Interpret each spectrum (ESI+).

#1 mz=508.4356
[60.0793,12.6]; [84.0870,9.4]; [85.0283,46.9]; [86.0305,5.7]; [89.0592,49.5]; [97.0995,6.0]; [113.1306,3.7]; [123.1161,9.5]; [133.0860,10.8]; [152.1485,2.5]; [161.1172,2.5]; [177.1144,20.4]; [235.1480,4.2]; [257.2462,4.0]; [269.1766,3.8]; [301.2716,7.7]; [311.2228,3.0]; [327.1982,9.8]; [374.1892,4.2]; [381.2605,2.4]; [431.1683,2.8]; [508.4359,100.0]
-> Tentative composition C31H58NO4+. Confidence 0.56. Elutes at 5.8 min.
Annotated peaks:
  508.4359: precursor
  311.2228: C18H31O4+
  257.2462: C16H33O2+
  235.1480: C18H19+
  161.1172: C8H17O3+
  123.1161: C9H15+
  85.0283: C4H5O2+

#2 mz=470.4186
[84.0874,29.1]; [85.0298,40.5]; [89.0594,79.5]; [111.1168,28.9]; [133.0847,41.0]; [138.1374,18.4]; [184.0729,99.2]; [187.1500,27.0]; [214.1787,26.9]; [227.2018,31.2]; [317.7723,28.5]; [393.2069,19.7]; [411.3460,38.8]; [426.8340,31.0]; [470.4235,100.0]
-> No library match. No confident formula. Mass differences fit C3H9N to 411.3460. By mass alone: 111.1168 C8H15+, 89.0594 C4H9O2+. Elutes at 6.0 min.

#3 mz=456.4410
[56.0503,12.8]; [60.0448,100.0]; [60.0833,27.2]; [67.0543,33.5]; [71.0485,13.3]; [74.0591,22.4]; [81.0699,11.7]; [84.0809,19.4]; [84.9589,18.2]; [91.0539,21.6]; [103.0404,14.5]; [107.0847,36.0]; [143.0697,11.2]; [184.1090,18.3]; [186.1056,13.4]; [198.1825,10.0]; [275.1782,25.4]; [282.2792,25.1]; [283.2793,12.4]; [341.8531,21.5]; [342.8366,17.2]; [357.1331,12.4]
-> Tentative composition C28H58NO3+. Confidence 0.85. Elutes at 6.0 min.
Annotated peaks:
  282.2792: C18H36NO+
  143.0697: C7H11O3+
  107.0847: C8H11+
  91.0539: C7H7+
  84.0809: C5H10N+
  81.0699: C6H9+
  74.0591: C3H8NO+
  71.0485: C4H7O+
  67.0543: C5H7+
  60.0448: C2H6NO+
  56.0503: C3H6N+

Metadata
Species: Tunicata
Acquired on: 6545 Q-TOF LC/MS
Preparation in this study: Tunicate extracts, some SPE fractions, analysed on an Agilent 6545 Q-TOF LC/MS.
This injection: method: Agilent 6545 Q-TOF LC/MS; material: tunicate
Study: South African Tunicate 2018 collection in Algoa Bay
